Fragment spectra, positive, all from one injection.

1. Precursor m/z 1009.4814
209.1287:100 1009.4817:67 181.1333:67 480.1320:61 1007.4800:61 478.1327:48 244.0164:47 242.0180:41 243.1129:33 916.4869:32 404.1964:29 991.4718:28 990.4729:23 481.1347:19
Precursor loses H2O to 991.4718. It comes off at 3.2 min.

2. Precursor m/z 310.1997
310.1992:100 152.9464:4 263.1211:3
Best ion formula, uncertain: C15H29NNaO4+. Another ion of the same compound would help confirm this. It comes off at 3.9 min.

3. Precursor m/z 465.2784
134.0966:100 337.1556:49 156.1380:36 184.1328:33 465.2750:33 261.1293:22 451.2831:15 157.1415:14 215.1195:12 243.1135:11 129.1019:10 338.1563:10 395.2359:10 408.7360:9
By mass alone: 134.0966 C9H12N+. Candidate ion formulas, none certain: C25H41N2O4S+ (score 0.10, explains 76%). It comes off at 3.3 min.

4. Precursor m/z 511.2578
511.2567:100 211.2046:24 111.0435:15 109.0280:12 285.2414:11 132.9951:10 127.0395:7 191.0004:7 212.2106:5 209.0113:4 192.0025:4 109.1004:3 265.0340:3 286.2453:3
Likely formula C23H42O10S ([M+H]+, ion C23H43O10S+). It comes off at 3.7 min.
Peaks:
511.2567 C23H43O10S+ (precursor)
285.2414 C17H33O3+
211.2046 C14H27O+
209.0113 C6H9O6S+
191.0004 C6H7O5S+
132.9951 C4H5O3S+
127.0395 C6H7O3+
111.0435 C6H7O2+
109.1004 C8H13+
109.0280 C6H5O2+

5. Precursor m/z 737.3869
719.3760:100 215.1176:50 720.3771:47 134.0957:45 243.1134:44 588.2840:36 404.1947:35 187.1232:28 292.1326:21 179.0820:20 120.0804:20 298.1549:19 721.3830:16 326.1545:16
Precursor loses H2O to 719.3760. By mass alone: 134.0957 C9H12N+, 120.0804 C8H10N+. It comes off at 3.0 min.

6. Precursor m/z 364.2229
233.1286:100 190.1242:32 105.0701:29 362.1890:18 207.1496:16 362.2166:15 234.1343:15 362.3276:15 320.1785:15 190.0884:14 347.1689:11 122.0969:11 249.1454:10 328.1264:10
Best ion formula, uncertain: C19H30N3O4+. It comes off at 3.0 min.
Peaks:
249.1454 C13H19N3O2+•
233.1286 C13H17N2O2+
207.1496 C12H19N2O+
122.0969 C8H12N+
105.0701 C8H9+

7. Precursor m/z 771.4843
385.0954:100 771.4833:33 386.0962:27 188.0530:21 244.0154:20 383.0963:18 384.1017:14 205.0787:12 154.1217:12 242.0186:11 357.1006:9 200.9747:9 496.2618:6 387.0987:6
Likely formula C41H66N6O6S ([M+H]+, ion C41H67N6O6S+). Class: Peptidomimetics. It comes off at 3.1 min.
Peaks:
771.4833 C41H67N6O6S+ (precursor)
205.0787 C11H13N2S+
188.0530 C11H10NS+
154.1217 C9H16NO+
Candidates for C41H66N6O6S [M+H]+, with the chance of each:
CCC(C)C(C(CC(=O)N1CCCC1C(OC)C(C)C(=O)NC(Cc1ccccc1)c1nccs1)OC)N(C)C(=O)C(NC(=O)C(NC)C(C)C)C(C)C, p=0.30
none of these, p=0.70

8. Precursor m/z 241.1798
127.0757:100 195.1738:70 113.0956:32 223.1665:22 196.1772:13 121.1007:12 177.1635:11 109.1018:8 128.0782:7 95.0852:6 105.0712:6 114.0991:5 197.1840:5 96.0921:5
Likely formula C14H24O3 ([M+H]+, ion C14H25O3+). It comes off at 3.7 min.
Peaks:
195.1738 C13H23O+
177.1635 C13H21+
127.0757 C7H11O2+
121.1007 C9H13+
113.0956 C7H13O+
109.1018 C8H13+
95.0852 C7H11+

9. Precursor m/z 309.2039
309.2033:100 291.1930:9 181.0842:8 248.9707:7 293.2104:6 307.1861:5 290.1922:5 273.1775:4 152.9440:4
Best ion formula, uncertain: C16H30NaO4+. It comes off at 3.6 min.

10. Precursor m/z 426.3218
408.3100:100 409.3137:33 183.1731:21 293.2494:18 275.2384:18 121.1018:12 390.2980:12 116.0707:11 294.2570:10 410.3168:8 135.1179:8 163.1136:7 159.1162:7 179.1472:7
Likely formula C24H43NO5 ([M+H]+, ion C24H44NO5+). It comes off at 4.4 min.
Peaks:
408.3100 C24H42NO4+
390.2980 C24H40NO3+
293.2494 C19H33O2+
275.2384 C19H31O+
183.1731 C12H23O+
159.1162 C12H15+
121.1018 C9H13+
116.0707 C5H10NO2+

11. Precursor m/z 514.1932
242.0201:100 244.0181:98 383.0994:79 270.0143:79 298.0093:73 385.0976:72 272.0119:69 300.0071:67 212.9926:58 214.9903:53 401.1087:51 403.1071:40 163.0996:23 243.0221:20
Likely formula C23H36BrN3O5 ([M+H]+, ion C23H37BrN3O5+). It comes off at 2.9 min.
Peaks:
403.1071 C16H26BrN3O4+•
385.0976 C16H24BrN3O3+•
383.0994 C22H24BrO+
272.0119 C7H15BrNO5+
244.0181 C6H15BrNO4+
214.9903 C5H12BrO4+
163.0996 C10H13NO+•

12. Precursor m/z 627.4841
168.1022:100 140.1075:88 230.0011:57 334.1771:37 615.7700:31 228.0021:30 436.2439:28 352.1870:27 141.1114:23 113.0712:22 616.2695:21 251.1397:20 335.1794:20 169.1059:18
By mass alone: 140.1075 C8H14NO+, 113.0712 C5H9N2O+. It comes off at 3.2 min.

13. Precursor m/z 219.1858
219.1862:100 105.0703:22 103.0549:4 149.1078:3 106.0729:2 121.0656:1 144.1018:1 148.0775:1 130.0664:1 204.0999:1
Likely formula C14H22N2 ([M+H]+, ion C14H23N2+). It comes off at 2.9 min.
Peaks:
219.1862 C14H23N2+ (precursor)
149.1078 C9H13N2+
105.0703 C8H9+
103.0549 C8H7+

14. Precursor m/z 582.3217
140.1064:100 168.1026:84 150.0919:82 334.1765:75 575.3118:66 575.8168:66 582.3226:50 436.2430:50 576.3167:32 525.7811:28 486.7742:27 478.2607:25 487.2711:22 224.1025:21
By mass alone: 150.0919 C9H12NO+. It comes off at 3.1 min.

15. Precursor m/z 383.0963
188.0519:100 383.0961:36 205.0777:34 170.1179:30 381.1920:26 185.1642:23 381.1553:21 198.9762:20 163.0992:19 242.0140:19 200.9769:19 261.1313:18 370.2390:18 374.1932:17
Composition C17H24BrN2O3+; not identified further. This scan alone may not settle the call. Much of the strong signal is not assigned to this ion. It comes off at 3.0 min.

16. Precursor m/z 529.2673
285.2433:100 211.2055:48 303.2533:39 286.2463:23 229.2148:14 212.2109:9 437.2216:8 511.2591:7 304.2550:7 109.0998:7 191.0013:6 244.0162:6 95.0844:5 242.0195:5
Tentatively the lipid SQMG 14:0 (C23H44O11S, [M+H]+). It comes off at 3.6 min.
Peaks:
511.2591 C23H43O10S+
437.2216 C20H37O8S+
303.2533 C17H35O4+
285.2433 C17H33O3+
229.2148 C14H29O2+
211.2055 C14H27O+
191.0013 C6H7O5S+
95.0844 C7H11+

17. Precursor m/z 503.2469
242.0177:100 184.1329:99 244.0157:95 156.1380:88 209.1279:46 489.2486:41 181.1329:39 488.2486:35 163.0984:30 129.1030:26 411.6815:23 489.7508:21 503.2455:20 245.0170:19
By mass alone: 129.1030 C6H13N2O+. It comes off at 3.3 min.

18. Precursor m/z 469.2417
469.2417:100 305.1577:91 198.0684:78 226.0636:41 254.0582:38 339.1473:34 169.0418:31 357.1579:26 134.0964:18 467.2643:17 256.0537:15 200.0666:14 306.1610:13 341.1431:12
By mass alone: 134.0964 C9H12N+. It comes off at 2.9 min.

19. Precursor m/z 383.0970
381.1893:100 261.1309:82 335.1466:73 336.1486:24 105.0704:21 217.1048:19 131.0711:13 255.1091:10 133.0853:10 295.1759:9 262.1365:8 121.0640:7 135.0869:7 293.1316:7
Composition C17H24BrN2O3+; not identified further. This scan alone may not settle the call. Much of the strong signal is not assigned to this ion. It comes off at 3.0 min.

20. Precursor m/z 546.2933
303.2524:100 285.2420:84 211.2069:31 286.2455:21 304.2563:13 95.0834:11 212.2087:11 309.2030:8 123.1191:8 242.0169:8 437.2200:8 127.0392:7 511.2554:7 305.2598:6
Tentatively the lipid SQMG 14:0 (C23H44O11S, [M+NH4]+). It comes off at 3.7 min.
Peaks:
511.2554 C23H43O10S+
437.2200 C20H37O8S+
303.2524 C17H35O4+
285.2420 C17H33O3+
211.2069 C14H27O+
127.0392 C6H7O3+

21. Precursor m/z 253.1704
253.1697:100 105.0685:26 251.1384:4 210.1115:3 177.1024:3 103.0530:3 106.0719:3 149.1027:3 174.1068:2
Composition C17H21N2+; not identified further. This scan alone may not settle the call. It comes off at 3.0 min.

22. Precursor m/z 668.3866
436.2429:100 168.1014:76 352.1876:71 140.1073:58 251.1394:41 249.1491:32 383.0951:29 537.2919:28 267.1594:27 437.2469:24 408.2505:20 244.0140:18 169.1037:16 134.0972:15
By mass alone: 140.1073 C8H14NO+, 134.0972 C9H12N+. It comes off at 3.1 min.

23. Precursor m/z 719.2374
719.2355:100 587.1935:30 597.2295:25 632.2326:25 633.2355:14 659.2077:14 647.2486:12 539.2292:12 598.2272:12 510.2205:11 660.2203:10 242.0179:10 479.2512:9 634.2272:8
Precursor loses C3H2O3 to 633.2355, C5H8O4 to 587.1935. It comes off at 3.9 min.

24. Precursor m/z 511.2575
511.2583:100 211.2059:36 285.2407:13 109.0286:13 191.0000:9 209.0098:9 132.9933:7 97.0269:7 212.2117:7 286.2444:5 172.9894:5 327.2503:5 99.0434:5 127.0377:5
No annotation. It comes off at 3.7 min.

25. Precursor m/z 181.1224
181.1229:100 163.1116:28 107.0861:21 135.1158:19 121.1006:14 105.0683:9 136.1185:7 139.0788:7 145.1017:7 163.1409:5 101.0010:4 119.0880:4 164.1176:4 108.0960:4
Likely Dihydroactinidiolide, CC1(C)CCCC2(C)OC(=O)C=C12 (C11H16O2, [M+H]+). Class: Benzofurans. It comes off at 3.2 min.
Peaks:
181.1229 C11H17O2+ (precursor)
163.1116 C11H15O+
145.1017 C11H13+
135.1158 C10H15+
121.1006 C9H13+
107.0861 C8H11+
Candidates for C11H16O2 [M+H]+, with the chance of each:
Dihydroactinidiolide, CC1(C)CCCC2(C)OC(=O)C=C12, p=0.80
none of these, p=0.20

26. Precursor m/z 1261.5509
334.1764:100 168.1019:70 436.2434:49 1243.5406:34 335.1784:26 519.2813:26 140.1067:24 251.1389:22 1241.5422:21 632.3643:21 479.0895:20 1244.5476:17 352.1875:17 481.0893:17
Precursor loses H2O to 1243.5406, HF to 1241.5422. It comes off at 3.3 min.

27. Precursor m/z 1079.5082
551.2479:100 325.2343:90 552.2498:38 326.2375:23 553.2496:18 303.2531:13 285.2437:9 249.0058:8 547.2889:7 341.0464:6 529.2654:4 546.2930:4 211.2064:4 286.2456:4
Best ion formula, uncertain: C46H88NaO22S2+. Another ion of the same compound would help confirm this. Much of the strong signal is not assigned to this ion. It comes off at 3.7 min.

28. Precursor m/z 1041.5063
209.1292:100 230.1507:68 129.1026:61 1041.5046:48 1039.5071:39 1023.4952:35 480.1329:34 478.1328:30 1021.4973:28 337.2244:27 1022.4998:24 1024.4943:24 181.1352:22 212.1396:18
Precursor loses H2O to 1023.4952, HF to 1021.4973. By mass alone: 129.1026 C6H13N2O+. It comes off at 3.2 min.

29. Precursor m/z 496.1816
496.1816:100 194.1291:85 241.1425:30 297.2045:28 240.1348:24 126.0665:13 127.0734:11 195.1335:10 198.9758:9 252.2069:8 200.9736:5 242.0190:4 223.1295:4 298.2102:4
Best ion formula, uncertain: C23H35BrN3O4+. Another ion of the same compound would help confirm this. It comes off at 2.9 min.
Peaks:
496.1816 C23H35BrN3O4+ (precursor)
252.2069 C14H26N3O+
241.1425 C13H21O4+
240.1348 C11H18N3O3+
198.9758 C8H8BrO+
194.1291 C10H16N3O+
126.0665 C5H8N3O+

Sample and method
Organism or sample type: Cyanobacteria
Acquired on: maXis
Project: Cyanobacteria Plate 32 33 34
Tags: cyanobacterial extracts
